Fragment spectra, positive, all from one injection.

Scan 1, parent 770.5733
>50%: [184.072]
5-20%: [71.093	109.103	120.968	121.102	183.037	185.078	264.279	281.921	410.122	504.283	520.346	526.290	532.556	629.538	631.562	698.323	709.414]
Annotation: Ion formula probably C43H81NO8P+. Class: Glycerophospholipids. Estimated probability 0.75. Retention time: 440 s.
Assigned peaks: 120.968 C2H2O4P+; 121.102 C9H13+; 631.562 C41H75O4+

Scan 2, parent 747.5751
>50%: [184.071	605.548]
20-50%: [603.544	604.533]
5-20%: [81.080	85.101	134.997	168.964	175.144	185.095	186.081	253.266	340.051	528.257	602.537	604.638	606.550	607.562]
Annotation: Fragments with one fitting formula: 85.101 C6H13+. Retention time: 447 s.

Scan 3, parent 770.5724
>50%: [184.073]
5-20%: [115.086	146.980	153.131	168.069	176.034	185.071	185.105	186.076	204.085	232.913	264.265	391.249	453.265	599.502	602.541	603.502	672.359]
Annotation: Ion formula probably C43H81NO8P+. Retention time: 463 s.
Assigned peaks: 176.034 C9H6NO3+; 204.085 C8H14NO5+; 391.249 C23H35O5+; 599.502 C39H67O4+

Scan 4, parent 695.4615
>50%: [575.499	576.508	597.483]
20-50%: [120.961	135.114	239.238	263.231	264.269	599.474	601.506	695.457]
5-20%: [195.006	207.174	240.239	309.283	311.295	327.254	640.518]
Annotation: Likely the lipid PA 34:2 (C37H69O8P, [M+Na]+). Estimated probability 0.75. Retention time: 639 s.
Assigned peaks: 207.174 C14H23O+; 239.238 C16H31O+; 311.295 C20H39O2+; 327.254 C19H35O4+; 575.499 C35H68NaO4+; 597.483 C37H66NaO4+ (loss of H3PO4); 695.457 C37H69NaO8P+ precursor

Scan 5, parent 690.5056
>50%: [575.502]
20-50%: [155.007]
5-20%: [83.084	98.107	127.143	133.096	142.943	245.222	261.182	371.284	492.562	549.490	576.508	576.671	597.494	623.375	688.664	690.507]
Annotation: Ion formula probably C37H73NO8P+. Retention time: 658 s.

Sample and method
Organism listed for the study: Homo sapiens
Instrument: maXis
Preparation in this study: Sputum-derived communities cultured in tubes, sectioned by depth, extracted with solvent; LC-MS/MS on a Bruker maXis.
Sample: material: sputum culture section; treatment: tobramycin
Project: 3D WinCF Tubes
Keywords: cystic fibrosis
